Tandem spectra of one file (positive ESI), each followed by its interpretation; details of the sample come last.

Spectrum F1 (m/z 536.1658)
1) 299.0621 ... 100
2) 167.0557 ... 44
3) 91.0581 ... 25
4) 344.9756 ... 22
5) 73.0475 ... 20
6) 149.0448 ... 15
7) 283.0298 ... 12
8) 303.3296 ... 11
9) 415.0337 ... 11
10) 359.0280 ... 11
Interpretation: Likely siloxane background ion. Confidence 0.95. Elutes at 13.1 min.

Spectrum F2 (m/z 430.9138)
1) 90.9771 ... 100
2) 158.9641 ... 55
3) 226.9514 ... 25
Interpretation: Probably not a sample metabolite as such: salt cluster ion, C6H6O12Na7+. Confidence 0.84. Elutes at 13.2 min.

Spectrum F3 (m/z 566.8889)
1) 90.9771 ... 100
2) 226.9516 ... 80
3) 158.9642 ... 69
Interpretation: Likely inorganic or metal-containing ion. Confidence 0.80. Elutes at 13.2 min.

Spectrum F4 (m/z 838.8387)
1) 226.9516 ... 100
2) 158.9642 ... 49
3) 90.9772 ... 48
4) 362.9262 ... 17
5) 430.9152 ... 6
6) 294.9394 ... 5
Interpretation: Probably not a sample metabolite as such: salt cluster ion, C12H8O20F6Na11+. This scan alone may not settle the call. Confidence 0.88. Elutes at 13.2 min.

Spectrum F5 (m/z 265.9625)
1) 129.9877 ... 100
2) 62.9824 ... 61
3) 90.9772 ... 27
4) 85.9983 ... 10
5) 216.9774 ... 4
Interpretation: Likely inorganic or metal-containing ion. Confidence 0.80. Elutes at 13.2 min.

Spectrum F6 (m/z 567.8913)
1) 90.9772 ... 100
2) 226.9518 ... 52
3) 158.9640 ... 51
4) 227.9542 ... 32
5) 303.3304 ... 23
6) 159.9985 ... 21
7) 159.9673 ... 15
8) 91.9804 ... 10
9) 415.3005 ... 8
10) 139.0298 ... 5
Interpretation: Likely inorganic or metal-containing ion. Confidence 0.80. Elutes at 13.2 min.

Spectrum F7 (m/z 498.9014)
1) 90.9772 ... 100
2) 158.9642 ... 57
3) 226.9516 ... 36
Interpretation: Probably not a sample metabolite as such: salt cluster ion, C7H3O10F6Na6+. Confidence 0.96. Elutes at 13.2 min.

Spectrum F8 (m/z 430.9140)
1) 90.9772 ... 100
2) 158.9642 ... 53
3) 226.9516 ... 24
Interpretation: Probably not a sample metabolite as such: salt cluster ion, C6H6O12Na7+. Confidence 0.84. Elutes at 13.3 min.

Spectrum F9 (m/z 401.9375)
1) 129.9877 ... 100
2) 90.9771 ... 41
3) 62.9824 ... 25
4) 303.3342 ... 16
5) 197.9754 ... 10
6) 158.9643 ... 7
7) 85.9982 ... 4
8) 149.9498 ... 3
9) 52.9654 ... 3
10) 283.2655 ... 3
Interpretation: Likely inorganic or metal-containing ion. Confidence 0.80. Elutes at 13.3 min.

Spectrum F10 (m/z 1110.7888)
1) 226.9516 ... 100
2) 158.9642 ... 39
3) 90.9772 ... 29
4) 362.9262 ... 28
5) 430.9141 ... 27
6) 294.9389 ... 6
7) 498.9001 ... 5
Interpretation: Probably not a sample metabolite as such: salt cluster ion, C16H12O28F6Na15+. Confidence 0.89. Elutes at 13.3 min.

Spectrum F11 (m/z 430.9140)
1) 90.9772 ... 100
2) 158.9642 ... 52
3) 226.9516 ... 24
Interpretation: Probably not a sample metabolite as such: salt cluster ion, C6H6O12Na7+. Confidence 0.84. Elutes at 13.3 min.

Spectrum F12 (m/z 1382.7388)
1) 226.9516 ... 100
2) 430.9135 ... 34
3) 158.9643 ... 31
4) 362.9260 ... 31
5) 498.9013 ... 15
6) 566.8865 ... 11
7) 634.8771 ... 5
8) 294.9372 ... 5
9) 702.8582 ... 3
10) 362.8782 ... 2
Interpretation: Probably not a sample metabolite as such: salt cluster ion, C20O20F30Na11+. Confidence 0.69. Elutes at 13.4 min.

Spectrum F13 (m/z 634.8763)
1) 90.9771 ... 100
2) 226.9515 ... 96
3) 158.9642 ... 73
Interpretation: Likely inorganic or metal-containing ion. Confidence 0.80. Elutes at 13.4 min.

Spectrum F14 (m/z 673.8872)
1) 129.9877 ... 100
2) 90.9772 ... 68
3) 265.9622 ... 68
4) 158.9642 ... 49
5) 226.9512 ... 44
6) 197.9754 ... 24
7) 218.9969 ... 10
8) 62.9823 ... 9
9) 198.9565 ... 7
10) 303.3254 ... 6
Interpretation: Likely inorganic or metal-containing ion. Confidence 0.80. Elutes at 13.4 min.

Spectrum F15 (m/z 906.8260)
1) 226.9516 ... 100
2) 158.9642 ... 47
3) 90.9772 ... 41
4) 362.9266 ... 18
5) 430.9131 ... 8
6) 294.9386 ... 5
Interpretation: Probably not a sample metabolite as such: salt cluster ion, C13H13O26Na14+. This scan alone may not settle the call. Confidence 0.88. Elutes at 13.4 min.

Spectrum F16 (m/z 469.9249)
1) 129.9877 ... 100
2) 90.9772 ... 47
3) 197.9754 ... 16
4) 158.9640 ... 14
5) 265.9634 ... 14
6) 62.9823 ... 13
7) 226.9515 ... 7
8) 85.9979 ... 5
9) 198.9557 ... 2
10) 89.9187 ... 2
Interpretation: Likely inorganic or metal-containing ion. Confidence 0.80. Elutes at 13.4 min.

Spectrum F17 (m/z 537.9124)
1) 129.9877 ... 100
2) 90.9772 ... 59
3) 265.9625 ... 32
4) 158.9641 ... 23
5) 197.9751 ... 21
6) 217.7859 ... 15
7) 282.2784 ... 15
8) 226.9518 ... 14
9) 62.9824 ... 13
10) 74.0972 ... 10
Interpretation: Likely inorganic or metal-containing ion. Confidence 0.80. Elutes at 13.4 min.

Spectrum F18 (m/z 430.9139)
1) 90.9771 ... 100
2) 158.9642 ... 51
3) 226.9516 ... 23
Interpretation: Probably not a sample metabolite as such: salt cluster ion, C6H6O12Na7+. Confidence 0.84. Elutes at 13.4 min.

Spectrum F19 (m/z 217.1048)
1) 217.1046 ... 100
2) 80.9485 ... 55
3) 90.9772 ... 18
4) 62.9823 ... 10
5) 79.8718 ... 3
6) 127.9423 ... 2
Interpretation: Likely inorganic or metal-containing ion. This scan alone may not settle the call. Confidence 0.78. Elutes at 13.4 min.

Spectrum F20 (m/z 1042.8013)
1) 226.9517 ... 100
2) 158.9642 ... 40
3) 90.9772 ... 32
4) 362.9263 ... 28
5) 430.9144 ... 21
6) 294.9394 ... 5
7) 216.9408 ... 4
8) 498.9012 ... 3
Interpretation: Probably not a sample metabolite as such: salt cluster ion, C15H11O26F6Na14+. Confidence 0.90. Elutes at 13.5 min.

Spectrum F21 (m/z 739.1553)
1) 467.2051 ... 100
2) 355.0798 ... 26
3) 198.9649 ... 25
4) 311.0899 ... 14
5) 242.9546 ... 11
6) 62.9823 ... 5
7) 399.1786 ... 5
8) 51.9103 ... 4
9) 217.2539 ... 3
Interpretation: Candidate ion formulas, none certain: C22H36N4O22P+ 0.71. Top candidate: [M+H]+ of C22H35N4O22P. Elutes at 13.5 min.

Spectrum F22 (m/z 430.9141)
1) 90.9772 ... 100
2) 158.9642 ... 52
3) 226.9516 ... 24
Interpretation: Probably not a sample metabolite as such: salt cluster ion, C6H6O12Na7+. Confidence 0.84. Elutes at 13.6 min.

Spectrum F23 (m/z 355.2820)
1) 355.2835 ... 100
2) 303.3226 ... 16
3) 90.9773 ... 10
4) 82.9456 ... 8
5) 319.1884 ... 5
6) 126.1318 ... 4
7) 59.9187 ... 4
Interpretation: Likely siloxane background ion. This scan alone may not settle the call. Confidence 0.93. Elutes at 13.6 min.

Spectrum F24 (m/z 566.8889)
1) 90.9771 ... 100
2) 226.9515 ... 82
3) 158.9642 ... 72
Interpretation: Likely inorganic or metal-containing ion. Confidence 0.80. Elutes at 13.7 min.

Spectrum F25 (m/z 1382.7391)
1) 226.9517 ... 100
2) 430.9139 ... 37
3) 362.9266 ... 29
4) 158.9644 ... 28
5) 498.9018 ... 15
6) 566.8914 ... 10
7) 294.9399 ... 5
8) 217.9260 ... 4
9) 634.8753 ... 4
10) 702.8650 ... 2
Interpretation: Probably not a sample metabolite as such: salt cluster ion, C20O20F30Na11+. Confidence 0.69. Elutes at 13.7 min.

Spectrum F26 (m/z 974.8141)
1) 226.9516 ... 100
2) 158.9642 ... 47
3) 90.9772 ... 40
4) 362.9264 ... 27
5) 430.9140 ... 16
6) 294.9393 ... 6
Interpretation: Probably not a sample metabolite as such: salt cluster ion, C14H10O24F6Na13+. Confidence 0.88. Elutes at 13.8 min.

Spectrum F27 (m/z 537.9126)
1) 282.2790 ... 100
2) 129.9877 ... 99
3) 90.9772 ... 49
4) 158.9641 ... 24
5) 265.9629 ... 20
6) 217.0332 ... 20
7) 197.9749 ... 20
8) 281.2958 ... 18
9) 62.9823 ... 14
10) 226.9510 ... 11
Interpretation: Likely inorganic or metal-containing ion. Confidence 0.80. Elutes at 13.8 min.

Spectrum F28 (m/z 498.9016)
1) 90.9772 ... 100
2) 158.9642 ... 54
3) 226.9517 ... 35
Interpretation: Probably not a sample metabolite as such: salt cluster ion, C7H3O10F6Na6+. Confidence 0.96. Elutes at 13.8 min.

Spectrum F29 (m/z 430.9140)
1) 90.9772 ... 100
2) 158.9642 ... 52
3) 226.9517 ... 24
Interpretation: Probably not a sample metabolite as such: salt cluster ion, C6H6O12Na7+. Confidence 0.84. Elutes at 13.8 min.

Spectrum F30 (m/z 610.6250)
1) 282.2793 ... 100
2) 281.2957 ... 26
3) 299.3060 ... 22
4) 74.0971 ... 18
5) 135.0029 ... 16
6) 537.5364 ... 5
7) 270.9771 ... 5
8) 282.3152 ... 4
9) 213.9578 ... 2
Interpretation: Candidate ion formulas, none certain: C38H80N3O2+ 0.60. Top candidate: [M+H]+ of C38H79N3O2. Assuming C38H80N3O2+: fragment formulas: 537.5364 C34H69N2O2+, 299.3060 C18H39N2O+, 282.2793 C18H36NO+, 281.2957 C18H37N2+, 74.0971 C4H12N+. Elutes at 13.8 min.

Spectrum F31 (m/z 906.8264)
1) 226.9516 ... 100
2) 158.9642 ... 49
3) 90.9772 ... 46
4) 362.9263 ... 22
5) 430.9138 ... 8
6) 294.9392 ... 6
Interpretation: Probably not a sample metabolite as such: salt cluster ion, C13H9O22F6Na12+. This scan alone may not settle the call. Confidence 0.70. Elutes at 13.9 min.

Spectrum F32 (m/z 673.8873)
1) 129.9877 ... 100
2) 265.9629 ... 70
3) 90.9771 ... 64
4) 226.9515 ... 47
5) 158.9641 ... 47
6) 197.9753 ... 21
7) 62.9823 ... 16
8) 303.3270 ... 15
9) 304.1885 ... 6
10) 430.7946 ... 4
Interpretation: Likely inorganic or metal-containing ion. Confidence 0.80. Elutes at 13.9 min.

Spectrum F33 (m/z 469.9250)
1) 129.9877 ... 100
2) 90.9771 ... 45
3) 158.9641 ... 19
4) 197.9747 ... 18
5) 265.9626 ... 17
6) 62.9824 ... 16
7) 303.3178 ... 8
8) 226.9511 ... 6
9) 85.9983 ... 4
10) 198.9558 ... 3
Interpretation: Likely inorganic or metal-containing ion. Confidence 0.80. Elutes at 13.9 min.

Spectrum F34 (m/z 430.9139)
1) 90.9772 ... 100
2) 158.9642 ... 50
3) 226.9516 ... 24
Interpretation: Probably not a sample metabolite as such: salt cluster ion, C6H6O12Na7+. Confidence 0.84. Elutes at 13.9 min.

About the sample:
MS platform: Q Exactive HF
Preparation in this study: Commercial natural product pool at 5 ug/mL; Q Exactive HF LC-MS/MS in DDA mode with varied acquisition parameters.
Sample: method: DDA, monoisotopic selection on; dose: 5 ug/mL; material: commercial natural products pool
Study: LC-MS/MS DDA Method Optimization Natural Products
